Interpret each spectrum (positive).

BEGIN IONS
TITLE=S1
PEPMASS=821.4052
821.4073 69 precursor
819.3407 7
818.3574 7
818.2960 9
804.3843 8
667.3188 18
482.2470 13 C19H32N9O6+
481.2395 31
453.2421 14
369.1562 17
368.1569 100
351.1282 9 C11H15N10O4+
343.1564 7
342.1583 17
341.1729 14 C17H21N6O2+
325.1291 10
324.1473 12 C19H20N2O3+•
240.0979 13 C10H14N3O4+
163.0374 8
156.0786 18
155.0934 19 C6H11N4O+
110.0710 17 C5H8N3+
END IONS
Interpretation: Best ion formula, uncertain: C38H53N12O9+. RT = 3.7 min

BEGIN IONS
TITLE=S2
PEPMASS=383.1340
381.1901 4
381.1504 4
339.1916 10
338.1875 4
323.1275 6
296.1272 4
251.0966 4
212.0712 4
202.0876 4
188.1067 4
178.0589 4
177.0549 100 C10H9O3+
164.0427 6
163.0745 4 C10H11O2+
163.0392 84 C9H7O3+
149.0623 13
146.0339 6
145.0285 60 C9H5O2+
137.0616 5
135.0439 14 C8H7O2+
117.0363 6
END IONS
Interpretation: C18H23O9+; most likely C18H22O9 as [M+H]+. No structure assigned. This scan alone may not settle the call. RT = 3.8 min.
Chance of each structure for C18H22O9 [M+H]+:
  Ethyl chlorogenate, CCOC(=O)C1(O)CC(O)C(O)C(OC(=O)C=Cc2ccc(O)c(O)c2)C1 (36%)
  Ethyl 4-O-caffeoylquinate, CCOC(=O)C1(O)CC(O)C(OC(=O)C=Cc2ccc(O)c(O)c2)C(O)C1 (5%)
  COC(=O)C1(O)CC(O)C(OC(=O)C=Cc2ccc(O)c(OC)c2)C(O)C1 (3%)
  other (56%)

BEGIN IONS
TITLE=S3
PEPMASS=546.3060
546.3062 100 precursor
544.1954 13
543.1817 8
385.2586 6 C21H37O6+
384.2487 25 C19H34N3O5+
384.1469 5
367.2491 13
366.2405 25 C20H28N7+
354.1345 4 C20H20NO5+
313.1804 5 C20H25O3+
295.1689 4 C20H23O2+
295.0643 5
281.0408 10
258.1041 5
254.0828 4
209.0916 4 C10H13N2O3+
201.0529 4 C8H5N6O+
196.0893 14
195.0877 70 C8H11N4O2+
177.0564 16
163.0385 13 C9H7O3+
138.0649 5
END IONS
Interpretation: Best ion formula, uncertain: C26H40N7O6+. This scan alone may not settle the call. RT = 3.9 min

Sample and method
Source given for the study: food metagenome
MS platform: maXis
Study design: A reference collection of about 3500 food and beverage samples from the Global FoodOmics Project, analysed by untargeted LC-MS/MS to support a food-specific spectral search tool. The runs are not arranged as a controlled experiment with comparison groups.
Material: food and beverage
Method: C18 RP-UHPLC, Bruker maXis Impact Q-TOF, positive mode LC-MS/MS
Extract: ethanol
Title: Global Foodomics dataset 3500
